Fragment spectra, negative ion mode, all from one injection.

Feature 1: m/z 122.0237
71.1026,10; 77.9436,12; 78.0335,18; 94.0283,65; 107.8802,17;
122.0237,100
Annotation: Neutral losses: CO to 94.0283, CO2 to 78.0335. Retention time: 12.6 min.

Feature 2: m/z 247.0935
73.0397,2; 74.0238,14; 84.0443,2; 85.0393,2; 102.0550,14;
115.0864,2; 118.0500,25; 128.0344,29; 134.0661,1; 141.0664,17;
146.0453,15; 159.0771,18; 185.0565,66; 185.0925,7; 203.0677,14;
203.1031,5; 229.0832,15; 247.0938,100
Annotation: Tentatively Thr-Glu, CC(O)C(N)C(=O)NC(CCC(=O)O)C(=O)O or a related isomer (C9H16N2O6, [M-H]-). Class: Carboxylic acids and derivatives. This scan alone may not settle the call. Estimated probability 0.60. Retention time: 12.2 min.
Assigned peaks: 141.0664 C6H9N2O2- | 146.0453 C5H8NO4- | 159.0771 C6H11N2O3- | 185.0565 C7H9N2O4- | 185.0925 C8H13N2O3- | 203.0677 C7H11N2O5- | 203.1031 C8H15N2O4- | 229.0832 C9H13N2O5- | 247.0938 C9H15N2O6- precursor
Ranked candidates for C9H16N2O6 [M-H]-: Thr-Glu, CC(O)C(N)C(=O)NC(CCC(=O)O)C(=O)O 60% | something else 40%

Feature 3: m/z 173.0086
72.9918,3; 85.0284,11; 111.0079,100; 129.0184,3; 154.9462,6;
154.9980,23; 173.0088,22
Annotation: Tentative composition C6H5O6-. This ion alone may not settle the call. Retention time: 12.6 min.

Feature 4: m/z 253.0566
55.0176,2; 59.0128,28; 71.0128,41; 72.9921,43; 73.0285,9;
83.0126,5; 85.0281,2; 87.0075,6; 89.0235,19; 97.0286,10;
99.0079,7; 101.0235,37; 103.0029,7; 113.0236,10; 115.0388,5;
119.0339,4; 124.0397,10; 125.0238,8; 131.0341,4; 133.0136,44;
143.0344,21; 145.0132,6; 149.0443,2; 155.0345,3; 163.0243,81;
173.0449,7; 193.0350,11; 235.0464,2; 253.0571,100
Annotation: The ion is C8H13O9-. This ion alone may not settle the call. Retention time: 12.1 min.

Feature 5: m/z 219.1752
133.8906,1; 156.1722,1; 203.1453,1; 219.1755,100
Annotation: Tentative composition C15H23O-. Retention time: 12.7 min.

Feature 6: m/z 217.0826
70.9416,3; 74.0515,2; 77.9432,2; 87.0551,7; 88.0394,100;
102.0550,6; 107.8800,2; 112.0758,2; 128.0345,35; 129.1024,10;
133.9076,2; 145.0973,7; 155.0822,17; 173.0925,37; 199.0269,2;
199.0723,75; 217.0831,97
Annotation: Neutral losses: H2O to 199.0723, CO2 to 173.0925, C5H7NO3 to 88.0394. Retention time: 12.1 min.

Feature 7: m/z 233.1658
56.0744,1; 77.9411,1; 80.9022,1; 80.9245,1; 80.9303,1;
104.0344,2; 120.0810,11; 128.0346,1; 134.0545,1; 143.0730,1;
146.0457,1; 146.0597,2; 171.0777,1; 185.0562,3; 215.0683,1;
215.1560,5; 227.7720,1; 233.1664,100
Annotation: Neutral losses: H2O to 215.1560. Retention time: 13.0 min.

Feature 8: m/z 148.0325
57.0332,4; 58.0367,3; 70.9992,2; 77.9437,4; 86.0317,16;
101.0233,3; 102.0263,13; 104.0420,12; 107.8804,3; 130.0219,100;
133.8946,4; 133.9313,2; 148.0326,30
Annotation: Neutral losses: H2O to 130.0219, CO2 to 104.0420, CH2O2 to 102.0263. Retention time: 12.4 min.

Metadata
Organism or sample type: Homo sapiens
Acquired on: Thermo Q Exactive HF hybrid Orbitrap
This injection: material: feces; clinical group: peanut allergic; allergic infant: Allergic 8 yrs; chromatography: HILIC; SeQuant ZIC-pHILIC (150 x 2.1 mm,5um)
Project: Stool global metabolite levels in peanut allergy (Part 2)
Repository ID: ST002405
